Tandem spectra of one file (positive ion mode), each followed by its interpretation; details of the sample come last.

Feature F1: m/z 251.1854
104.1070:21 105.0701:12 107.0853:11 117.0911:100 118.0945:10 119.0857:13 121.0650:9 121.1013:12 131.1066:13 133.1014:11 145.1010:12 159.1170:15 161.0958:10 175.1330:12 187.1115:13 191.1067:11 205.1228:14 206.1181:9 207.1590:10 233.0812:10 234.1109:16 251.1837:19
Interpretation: Low-mass fragments fit 117.0911 C6H13O2+, 104.1070 C5H14NO+. No confident formula. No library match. It comes off at 4.6 min.

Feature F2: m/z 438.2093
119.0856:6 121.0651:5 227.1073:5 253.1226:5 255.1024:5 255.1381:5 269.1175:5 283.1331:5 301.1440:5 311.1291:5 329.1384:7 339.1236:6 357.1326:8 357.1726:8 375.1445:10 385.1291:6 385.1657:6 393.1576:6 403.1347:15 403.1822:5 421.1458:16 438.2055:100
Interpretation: Low-mass fragments fit 121.0651 C8H9O+, 119.0856 C9H11+. No confident formula. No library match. It comes off at 4.5 min.

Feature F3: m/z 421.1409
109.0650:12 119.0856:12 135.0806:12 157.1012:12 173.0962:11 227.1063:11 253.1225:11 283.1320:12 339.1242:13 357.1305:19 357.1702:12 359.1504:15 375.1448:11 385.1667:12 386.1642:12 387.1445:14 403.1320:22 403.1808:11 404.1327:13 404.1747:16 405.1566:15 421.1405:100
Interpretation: Low-mass fragments fit 157.1012 C12H13+, 135.0806 C9H11O+, 119.0856 C9H11+, 109.0650 C7H9O+. No confident formula. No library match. It comes off at 4.5 min.

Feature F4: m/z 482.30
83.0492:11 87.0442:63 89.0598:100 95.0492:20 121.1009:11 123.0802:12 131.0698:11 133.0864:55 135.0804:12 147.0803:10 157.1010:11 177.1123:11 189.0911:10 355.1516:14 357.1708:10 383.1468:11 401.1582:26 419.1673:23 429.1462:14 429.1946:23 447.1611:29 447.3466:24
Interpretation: Low-mass fragments fit 157.1010 C12H13+, 133.0864 C6H13O3+, 121.1009 C9H13+, 95.0492 C6H7O+, 89.0598 C4H9O2+, 87.0442 C4H7O2+, 83.0492 C5H7O+. No confident formula. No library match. It comes off at 5.5 min.

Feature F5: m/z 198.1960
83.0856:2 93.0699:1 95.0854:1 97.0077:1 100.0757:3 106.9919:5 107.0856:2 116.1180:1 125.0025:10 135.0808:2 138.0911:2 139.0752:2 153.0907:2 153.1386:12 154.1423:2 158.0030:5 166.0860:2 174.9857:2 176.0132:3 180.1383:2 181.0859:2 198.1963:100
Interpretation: Low-mass fragments fit 153.1386 C9H17N2+, 116.1180 C5H14N3+, 95.0854 C7H11+, 83.0856 C6H11+. No confident formula. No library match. It comes off at 4.5 min.

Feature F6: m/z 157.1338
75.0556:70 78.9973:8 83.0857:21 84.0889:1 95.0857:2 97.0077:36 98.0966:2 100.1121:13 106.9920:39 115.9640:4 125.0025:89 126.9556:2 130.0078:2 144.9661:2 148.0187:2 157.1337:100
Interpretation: Low-mass fragments fit 100.1121 C6H14N+, 83.0857 C6H11+, 75.0556 C2H7N2O+. No confident formula. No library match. It comes off at 4.6 min.

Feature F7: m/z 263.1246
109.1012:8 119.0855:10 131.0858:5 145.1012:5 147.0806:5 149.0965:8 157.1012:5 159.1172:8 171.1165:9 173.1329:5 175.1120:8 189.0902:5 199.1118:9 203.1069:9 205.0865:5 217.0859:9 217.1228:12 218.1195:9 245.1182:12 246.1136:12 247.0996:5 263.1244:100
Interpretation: Low-mass fragments fit 149.0965 C10H13O+, 119.0855 C9H11+, 109.1012 C8H13+. No confident formula. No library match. It comes off at 5.2 min.

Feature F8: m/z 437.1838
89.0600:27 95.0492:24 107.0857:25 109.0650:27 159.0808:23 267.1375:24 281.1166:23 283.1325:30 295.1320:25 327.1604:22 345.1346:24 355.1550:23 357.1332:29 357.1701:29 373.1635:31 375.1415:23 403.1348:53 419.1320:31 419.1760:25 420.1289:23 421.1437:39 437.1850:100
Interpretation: Low-mass fragments fit 109.0650 C7H9O+, 107.0857 C8H11+, 95.0492 C6H7O+, 89.0600 C4H9O2+. No confident formula. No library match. It comes off at 4.7 min.

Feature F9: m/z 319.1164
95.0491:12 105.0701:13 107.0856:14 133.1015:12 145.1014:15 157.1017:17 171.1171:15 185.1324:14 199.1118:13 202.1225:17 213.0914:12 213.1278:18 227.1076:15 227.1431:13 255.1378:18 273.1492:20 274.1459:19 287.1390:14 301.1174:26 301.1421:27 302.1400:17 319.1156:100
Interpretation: Low-mass fragments fit 171.1171 C13H15+, 157.1017 C12H13+, 145.1014 C11H13+, 133.1015 C10H13+, 107.0856 C8H11+, 105.0701 C8H9+. No confident formula. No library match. It comes off at 4.8 min.

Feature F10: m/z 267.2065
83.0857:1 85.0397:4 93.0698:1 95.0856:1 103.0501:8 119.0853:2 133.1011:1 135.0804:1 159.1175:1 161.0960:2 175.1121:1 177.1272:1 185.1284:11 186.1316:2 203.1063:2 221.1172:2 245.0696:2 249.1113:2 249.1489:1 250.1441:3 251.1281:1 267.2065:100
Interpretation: Low-mass fragments fit 133.1011 C10H13+, 119.0853 C9H11+, 103.0501 C3H7N2O2+, 95.0856 C7H11+, 93.0698 C7H9+, 85.0397 C3H5N2O+, 83.0857 C6H11+. No confident formula. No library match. It comes off at 5.1 min.

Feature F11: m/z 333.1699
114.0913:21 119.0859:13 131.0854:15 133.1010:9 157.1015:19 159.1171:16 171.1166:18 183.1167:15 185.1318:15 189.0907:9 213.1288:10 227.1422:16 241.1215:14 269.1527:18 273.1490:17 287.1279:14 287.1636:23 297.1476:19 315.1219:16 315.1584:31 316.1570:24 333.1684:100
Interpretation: Low-mass fragments fit 171.1166 C13H15+, 159.1171 C12H15+, 157.1015 C12H13+, 133.1010 C10H13+, 131.0854 C10H11+, 119.0859 C9H11+. No confident formula. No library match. It comes off at 5.8 min.

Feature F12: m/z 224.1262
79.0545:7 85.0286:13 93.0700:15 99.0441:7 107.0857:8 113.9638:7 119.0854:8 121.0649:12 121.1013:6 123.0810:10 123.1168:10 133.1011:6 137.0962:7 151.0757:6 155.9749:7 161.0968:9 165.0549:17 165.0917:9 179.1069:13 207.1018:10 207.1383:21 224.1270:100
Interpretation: Low-mass fragments fit 137.0962 C9H13O+, 133.1011 C10H13+, 123.1168 C9H15+, 121.1013 C9H13+, 121.0649 C8H9O+, 119.0854 C9H11+, 99.0441 C5H7O2+, 85.0286 C4H5O2+. No confident formula. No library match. It comes off at 5.0 min.

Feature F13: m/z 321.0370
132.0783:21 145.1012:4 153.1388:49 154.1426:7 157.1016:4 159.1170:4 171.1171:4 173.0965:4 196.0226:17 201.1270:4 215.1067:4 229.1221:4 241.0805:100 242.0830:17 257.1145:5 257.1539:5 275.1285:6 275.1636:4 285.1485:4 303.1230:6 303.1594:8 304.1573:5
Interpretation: No confident formula. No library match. It comes off at 5.2 min.

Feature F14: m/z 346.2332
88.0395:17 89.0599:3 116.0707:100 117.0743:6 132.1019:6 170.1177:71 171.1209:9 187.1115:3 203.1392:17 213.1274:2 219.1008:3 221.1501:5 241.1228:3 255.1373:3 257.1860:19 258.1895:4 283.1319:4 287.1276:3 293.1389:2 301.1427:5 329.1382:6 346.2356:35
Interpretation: Low-mass fragments fit 170.1177 C9H16NO2+, 132.1019 C6H14NO2+, 116.0707 C5H10NO2+, 88.0395 C3H6NO2+. No confident formula. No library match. It comes off at 4.9 min.

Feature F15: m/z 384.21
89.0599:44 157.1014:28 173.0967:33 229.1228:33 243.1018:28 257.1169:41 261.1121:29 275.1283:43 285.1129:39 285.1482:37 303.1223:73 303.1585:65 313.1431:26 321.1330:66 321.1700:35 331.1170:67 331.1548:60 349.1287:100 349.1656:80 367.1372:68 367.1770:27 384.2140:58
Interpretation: Likely calcium adduct ion: CaC15H38NO5S+. Estimated probability 0.56. It comes off at 5.0 min.

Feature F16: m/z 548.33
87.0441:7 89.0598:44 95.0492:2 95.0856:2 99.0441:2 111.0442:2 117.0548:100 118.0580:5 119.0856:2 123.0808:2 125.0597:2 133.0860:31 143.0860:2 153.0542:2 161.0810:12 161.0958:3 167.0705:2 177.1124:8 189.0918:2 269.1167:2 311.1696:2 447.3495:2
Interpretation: Low-mass fragments fit 133.0860 C6H13O3+, 117.0548 C5H9O3+, 89.0598 C4H9O2+, 87.0441 C4H7O2+. No confident formula. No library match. It comes off at 4.9 min.

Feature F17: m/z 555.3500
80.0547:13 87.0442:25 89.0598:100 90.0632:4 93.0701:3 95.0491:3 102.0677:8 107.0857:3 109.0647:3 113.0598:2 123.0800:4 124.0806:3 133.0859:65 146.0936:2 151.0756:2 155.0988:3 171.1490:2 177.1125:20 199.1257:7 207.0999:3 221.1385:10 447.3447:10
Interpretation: Low-mass fragments fit 89.0598 C4H9O2+, 87.0442 C4H7O2+. No confident formula. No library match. It comes off at 5.6 min.

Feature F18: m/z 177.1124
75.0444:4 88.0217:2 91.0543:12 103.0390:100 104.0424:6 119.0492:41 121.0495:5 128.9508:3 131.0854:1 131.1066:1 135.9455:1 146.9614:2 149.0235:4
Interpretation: Low-mass fragments fit 103.0390 C4H7O3+. No confident formula. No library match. It comes off at 5.2 min.

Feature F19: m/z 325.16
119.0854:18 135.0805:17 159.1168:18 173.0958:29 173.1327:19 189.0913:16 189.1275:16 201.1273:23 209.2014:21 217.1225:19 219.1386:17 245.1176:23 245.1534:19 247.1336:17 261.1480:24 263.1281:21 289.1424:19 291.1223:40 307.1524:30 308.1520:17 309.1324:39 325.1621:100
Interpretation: Likely calcium adduct ion: CaC12H31NO4S+. Estimated probability 0.52. It comes off at 5.7 min.

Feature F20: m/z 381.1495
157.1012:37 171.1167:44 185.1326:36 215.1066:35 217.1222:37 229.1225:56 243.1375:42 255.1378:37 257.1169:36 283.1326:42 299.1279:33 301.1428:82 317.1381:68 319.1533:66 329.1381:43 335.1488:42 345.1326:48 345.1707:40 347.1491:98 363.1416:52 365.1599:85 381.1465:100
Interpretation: Low-mass fragments fit 171.1167 C13H15+, 157.1012 C12H13+. No confident formula. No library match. It comes off at 5.2 min.

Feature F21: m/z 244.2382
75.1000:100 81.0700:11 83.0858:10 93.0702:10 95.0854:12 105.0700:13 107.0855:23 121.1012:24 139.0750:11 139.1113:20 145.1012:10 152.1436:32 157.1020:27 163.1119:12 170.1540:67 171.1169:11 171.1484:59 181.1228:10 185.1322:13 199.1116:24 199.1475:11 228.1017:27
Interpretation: Low-mass fragments fit 170.1540 C10H20NO+, 83.0858 C6H11+. No confident formula. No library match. It comes off at 5.6 min.

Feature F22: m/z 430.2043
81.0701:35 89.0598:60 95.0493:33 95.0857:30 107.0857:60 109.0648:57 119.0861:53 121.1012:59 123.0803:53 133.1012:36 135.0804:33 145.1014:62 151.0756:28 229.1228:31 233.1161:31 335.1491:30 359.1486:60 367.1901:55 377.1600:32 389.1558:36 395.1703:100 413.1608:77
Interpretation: Low-mass fragments fit 145.1014 C11H13+, 133.1012 C10H13+, 121.1012 C9H13+, 119.0861 C9H11+, 109.0648 C7H9O+, 107.0857 C8H11+, 89.0598 C4H9O2+, 81.0701 C6H9+. No confident formula. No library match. It comes off at 5.8 min.

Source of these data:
Source given for the study: environmental samples
Mass spectrometer: Q Exactive
Preparation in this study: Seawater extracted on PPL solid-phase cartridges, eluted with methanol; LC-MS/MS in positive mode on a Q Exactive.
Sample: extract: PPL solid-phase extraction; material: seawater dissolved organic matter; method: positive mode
Project: Marine DOM Hawaii K-Bay Survey
